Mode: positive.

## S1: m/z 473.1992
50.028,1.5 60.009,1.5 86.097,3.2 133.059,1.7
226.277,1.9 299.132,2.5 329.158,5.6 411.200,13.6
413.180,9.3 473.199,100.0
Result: Precursor loses C2H4O2 to 413.180. Low-mass fragments fit 86.097 C5H12N+. CE 27.5.

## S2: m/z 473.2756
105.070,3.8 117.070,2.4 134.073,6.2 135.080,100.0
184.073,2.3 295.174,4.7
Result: Low-mass fragments fit 135.080 C9H11O+. Candidate ion formulas, none certain: C25H37N4O5+ 0.16. CE 27.5.

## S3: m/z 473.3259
55.055,34.7[C4H7+] 57.071,17.5[C4H9+] 69.071,39.1[C5H9+] 71.086,9.0[C5H11+]
81.070,32.4[C6H9+] 83.086,75.7[C6H11+] 91.055,9.5[C7H7+] 93.070,44.0[C7H9+]
95.086,14.7[C7H11+] 105.070,13.2[C8H9+] 107.086,31.5[C8H11+] 121.102,19.5[C9H13+]
127.076,10.3[C7H11O2+] 147.117,12.3[C11H15+] 149.133,43.0[C11H17+] 191.107,10.6[C12H15O2+]
329.247,100.0 473.327,18.5[C29H45O5+ precursor]
Result: Composition C29H45O5+; not identified further. CE 27.5.

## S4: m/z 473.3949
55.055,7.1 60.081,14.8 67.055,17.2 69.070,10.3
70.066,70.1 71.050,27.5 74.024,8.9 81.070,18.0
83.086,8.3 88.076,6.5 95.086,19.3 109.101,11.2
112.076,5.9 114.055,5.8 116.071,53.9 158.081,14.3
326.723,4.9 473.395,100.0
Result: Candidate ion formulas, none certain: C26H53N2O5+ 0.78. Under C26H53N2O5+: fragment formulas: 158.081 C7H12NO3+, 116.071 C5H10NO2+, 114.055 C5H8NO2+, 112.076 C6H10NO+, 109.101 C8H13+, 95.086 C7H11+, 88.076 C4H10NO+, 83.086 C6H11+, 81.070 C6H9+, 74.024 C2H4NO2+, 71.050 C4H7O+, 70.066 C4H8N+, 69.070 C5H9+, 67.055 C5H7+, 60.081 C3H10N+, 55.055 C4H7+. CE 27.5.

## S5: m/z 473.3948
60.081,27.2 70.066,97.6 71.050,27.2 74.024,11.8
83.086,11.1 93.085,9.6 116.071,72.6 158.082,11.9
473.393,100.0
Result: Candidate ion formulas, none certain: C26H53N2O5+ 0.71. Under C26H53N2O5+: fragments: 158.082 C7H12NO3+, 116.071 C5H10NO2+, 83.086 C6H11+, 74.024 C2H4NO2+, 71.050 C4H7O+, 70.066 C4H8N+, 60.081 C3H10N+. CE 27.5.

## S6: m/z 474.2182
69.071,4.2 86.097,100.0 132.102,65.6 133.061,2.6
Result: Low-mass fragments fit 132.102 C6H14NO2+, 86.097 C5H12N+. CE 27.5.

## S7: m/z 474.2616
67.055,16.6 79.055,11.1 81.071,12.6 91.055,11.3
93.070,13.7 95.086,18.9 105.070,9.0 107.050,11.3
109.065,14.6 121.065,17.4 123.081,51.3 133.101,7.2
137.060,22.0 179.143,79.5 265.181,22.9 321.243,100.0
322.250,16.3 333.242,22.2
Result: Precursor loses C2H8NO4P to 333.242. Candidate ion formulas, none certain: C23H41NO7P+ 0.54. The first would be C23H40NO7P as [M+H]+. Under C23H41NO7P+: fragment formulas: 333.242 C21H33O3+, 321.243 C20H33O3+, 265.181 C16H25O3+, 179.143 C12H19O+, 137.060 C8H9O2+, 133.101 C10H13+, 123.081 C8H11O+, 121.065 C8H9O+, 109.065 C7H9O+, 107.050 C7H7O+, 105.070 C8H9+, 95.086 C7H11+, 93.070 C7H9+, 91.055 C7H7+, 81.071 C6H9+, 79.055 C6H7+, 67.055 C5H7+. CE 27.5.

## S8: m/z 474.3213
55.055,3.0 67.055,3.7 69.071,4.2[C5H9+] 81.070,3.6
91.054,3.4 95.086,7.2[C7H11+] 109.065,13.7[C7H9O+] 119.086,3.0
121.101,2.9 123.081,45.1[C8H11O+] 135.080,2.9 137.060,11.4[C8H9O2+]
154.087,3.9 179.143,100.0[C12H19O+] 265.180,24.6 321.242,96.0
322.249,17.6 323.259,4.5[C20H35O3+ (loss of C8H9NO2)]
Result: Ion formula probably C28H44NO5+. CE 27.5.

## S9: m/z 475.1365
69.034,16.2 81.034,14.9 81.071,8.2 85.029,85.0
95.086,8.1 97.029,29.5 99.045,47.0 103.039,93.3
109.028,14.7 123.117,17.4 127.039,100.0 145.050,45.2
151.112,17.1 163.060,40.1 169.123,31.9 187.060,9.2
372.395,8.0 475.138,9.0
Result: Candidate ion formulas, none certain: C20H28O11P+ 0.78; C21H28ClO10+ 0.09. The first would be C20H27O11P as [M+H]+. Under C20H28O11P+: fragments: 187.060 C8H11O5+, 169.123 C10H17O2+, 163.060 C6H11O5+, 151.112 C10H15O+, 145.050 C6H9O4+, 127.039 C6H7O3+, 123.117 C9H15+, 109.028 C6H5O2+, 103.039 C4H7O3+, 99.045 C5H7O2+, 97.029 C5H5O2+, 95.086 C7H11+, 85.029 C4H5O2+, 81.071 C6H9+, 81.034 C5H5O+, 69.034 C4H5O+. CE 27.5.

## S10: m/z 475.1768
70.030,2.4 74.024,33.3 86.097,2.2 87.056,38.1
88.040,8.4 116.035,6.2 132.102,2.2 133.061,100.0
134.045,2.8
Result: Low-mass fragments fit 116.035 C4H6NO3+, 88.040 C3H6NO2+, 87.056 C3H7N2O+, 74.024 C2H4NO2+. Candidate ion formulas, none certain: C16H31N2O14+ 0.42; C29H23N4O3+ 0.12. CE 27.5.

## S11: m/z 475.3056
81.071,3.2 89.039,6.9[C7H5+] 91.054,3.7 117.034,13.2[C8H5O+]
145.028,29.3[C9H5O2+] 149.060,6.2[C9H9O2+] 158.060,5.3 177.055,100.0[C10H9O3+]
186.055,20.7 195.065,23.3[C10H11O4+] 209.985,3.2 236.766,3.4
Result: [M+H]+ of C28H42O6; a weak lead is COc1cc(C=CC(=O)OCCCCCCCCC=CCCCCCCCC(=O)O)ccc1O or something close to it. CE 27.5.
Possible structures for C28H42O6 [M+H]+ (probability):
  COc1cc(C=CC(=O)OCCCCCCCCC=CCCCCCCCC(=O)O)ccc1O 24%
  COC(=O)C=CCCCCCCCCCCCCCCOC(=O)C=Cc1ccc(O)c(OC)c1 12%
  CCCCCCC(CC=CCCCCCCCC(=O)O)OC(=O)C=Cc1ccc(O)c(OC)c1 7%
  something else 57%

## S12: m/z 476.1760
64.998,9.4 71.986,9.7 85.029,14.0[C4H5O2+] 86.070,11.4
99.045,11.3[C5H7O2+] 106.066,44.8[C7H8N+] 108.081,53.8[C7H10N+] 124.076,33.3[C7H10NO+]
127.040,14.8[C6H7O3+] 134.060,24.0[C8H8NO+] 136.076,16.2[C8H10NO+] 152.070,100.0[C8H10NO2+]
170.082,40.4[C8H12NO3+] 200.869,10.9 221.146,12.9 285.902,12.4
423.085,13.6 476.178,96.0[C20H30NO12+ precursor]
Result: [M+H]+ of C20H29NO12; a weak lead is Cc1ncc(COC2OC(COC(=O)CC(C)(O)CC(=O)O)C(O)C(O)C2O)c(CO)c1O or something close to it. CE 27.5.
Possible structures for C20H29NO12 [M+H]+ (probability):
  Cc1ncc(COC2OC(COC(=O)CC(C)(O)CC(=O)O)C(O)C(O)C2O)c(CO)c1O 23%
  something else 77%

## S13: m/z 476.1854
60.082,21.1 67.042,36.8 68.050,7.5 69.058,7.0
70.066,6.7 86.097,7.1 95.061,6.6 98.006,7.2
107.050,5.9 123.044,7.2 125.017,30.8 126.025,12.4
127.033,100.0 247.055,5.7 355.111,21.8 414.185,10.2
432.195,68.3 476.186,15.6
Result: Low-mass fragments fit 123.044 C7H7O2+, 107.050 C7H7O+, 95.061 C5H7N2+, 86.097 C5H12N+, 70.066 C4H8N+, 68.050 C4H6N+. CE 27.5.

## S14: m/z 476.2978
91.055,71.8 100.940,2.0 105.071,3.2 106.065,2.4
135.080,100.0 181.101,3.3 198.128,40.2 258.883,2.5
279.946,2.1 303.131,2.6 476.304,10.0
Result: Low-mass fragments fit 135.080 C9H11O+, 91.055 C7H7+. Candidate ion formulas, none certain: C25H43NNaO6+ 0.16. CE 27.5.

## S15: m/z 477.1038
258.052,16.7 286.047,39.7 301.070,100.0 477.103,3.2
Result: Composition C22H21O12+; not identified further. CE 27.5.

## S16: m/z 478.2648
81.034,27.4[C5H5O+] 85.029,74.1[C4H5O2+] 95.086,20.3[C7H11+] 97.029,31.1[C5H5O2+]
99.045,28.9[C5H7O2+] 103.039,68.3[C4H7O3+] 123.117,16.8[C9H15+] 127.039,100.0[C6H7O3+]
145.049,38.5[C6H9O4+] 152.160,20.1 158.017,18.4 307.763,21.6
436.816,20.6
Result: Ion formula probably C22H40NO10+. CE 27.5.
Possible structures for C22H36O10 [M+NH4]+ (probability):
  C=CC(C)(CCC=C(C)C)OC1OC(COC(=O)CC(C)(O)CC(=O)O)C(O)C(O)C1O 16%
  something else 84%

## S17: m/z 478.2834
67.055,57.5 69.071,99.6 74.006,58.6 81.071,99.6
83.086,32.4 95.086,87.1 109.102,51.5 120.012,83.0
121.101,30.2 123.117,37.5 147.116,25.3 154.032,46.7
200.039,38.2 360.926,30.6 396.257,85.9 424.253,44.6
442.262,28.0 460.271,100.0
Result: Precursor loses 2 H2O to 442.262, 3 H2O to 424.253. Low-mass fragments fit 123.117 C9H15+, 121.101 C9H13+, 109.102 C8H13+, 95.086 C7H11+, 83.086 C6H11+, 81.071 C6H9+, 69.071 C5H9+, 67.055 C5H7+. CE 27.5.

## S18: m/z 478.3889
55.019,26.5[C3H3O+] 57.071,11.1[C4H9+] 69.071,10.4[C5H9+] 70.066,9.4[C4H8N+]
71.050,29.6[C4H7O+] 71.086,8.9[C5H11+] 81.071,11.1[C6H9+] 86.061,7.2[C4H8NO+]
93.070,8.5[C7H9+] 97.065,22.4[C6H9O+] 98.097,25.2[C6H12N+] 122.060,17.3[C7H8NO+]
124.076,29.3[C7H10NO+] 136.076,80.1[C8H10NO+] 140.071,48.3[C7H10NO2+] 204.138,20.5[C13H18NO+]
222.148,100.0 460.377,46.2
Result: Composition C29H52NO4+; not identified further. CE 27.5.

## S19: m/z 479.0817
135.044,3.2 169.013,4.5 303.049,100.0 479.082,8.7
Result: Composition C21H19O13+; not identified further. CE 27.5.

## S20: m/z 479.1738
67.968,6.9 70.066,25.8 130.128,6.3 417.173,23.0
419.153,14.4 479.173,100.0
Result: Precursor loses C2H4O2 to 419.153. Low-mass fragments fit 70.066 C4H8N+. CE 27.5.

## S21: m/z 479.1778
70.066,3.4 86.097,3.4 171.079,2.2 172.087,4.6[C10H10N3+]
173.095,2.4 187.074,8.2 199.074,14.7[C11H9N3O+•] 216.078,2.3
216.101,4.7 243.087,26.8 244.095,100.0 245.101,2.9
257.104,2.9 362.135,3.5 378.153,11.1 379.161,36.8[C17H23N4O6+ (loss of C4H4O3)]
Result: Ion formula probably C21H27N4O9+. CE 27.5.

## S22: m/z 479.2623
81.071,3.3[C6H9+] 119.085,2.3[C9H11+] 156.054,27.1 157.063,10.1[C9H10NaO+]
189.052,6.6[C9H10NaO3+] 197.081,7.5 205.030,2.8 206.038,2.3
317.156,6.5[C17H26NaO2S+ (loss of C8H18OS)] 318.162,8.8 319.170,2.9[C17H28NaO2S+ (loss of C8H16OS)] 350.153,6.0
359.184,2.9[C20H32NaS2+ (loss of C5H12O3)] 367.136,11.9 452.226,2.4 479.262,100.0[C25H44NaO3S2+ precursor]
Result: Ion formula probably C25H44NaO3S2+. CE 27.5.

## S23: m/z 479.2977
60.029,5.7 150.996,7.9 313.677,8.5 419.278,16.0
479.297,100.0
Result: Ion formula probably C25H44NaO7+. CE 27.5.

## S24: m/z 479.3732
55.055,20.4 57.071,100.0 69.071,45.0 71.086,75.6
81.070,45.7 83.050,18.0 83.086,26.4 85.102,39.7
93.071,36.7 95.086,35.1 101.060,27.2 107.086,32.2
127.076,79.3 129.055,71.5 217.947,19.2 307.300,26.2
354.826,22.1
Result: Low-mass fragments fit 129.055 C6H9O3+, 127.076 C7H11O2+, 107.086 C8H11+, 101.060 C5H9O2+, 95.086 C7H11+, 93.071 C7H9+, 85.102 C6H13+, 83.086 C6H11+, 83.050 C5H7O+, 81.070 C6H9+, 69.071 C5H9+, 55.055 C4H7+. CE 27.5.

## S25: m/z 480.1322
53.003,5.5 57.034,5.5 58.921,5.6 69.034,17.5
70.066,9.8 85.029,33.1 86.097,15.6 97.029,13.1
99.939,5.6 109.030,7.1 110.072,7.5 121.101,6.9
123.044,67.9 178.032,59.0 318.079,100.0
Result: Precursor loses C6H10O5 to 318.079. Low-mass fragments fit 123.044 C7H7O2+, 121.101 C9H13+, 110.072 C5H8N3+, 86.097 C5H12N+, 85.029 C4H5O2+. CE 27.5.

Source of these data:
Source given for the study: Marchantia polymorpha
Mass spectrometer: Q Exactive
Project: Reference metabolome of Marchantia polymorpha, several tissues, redundant spectra removed
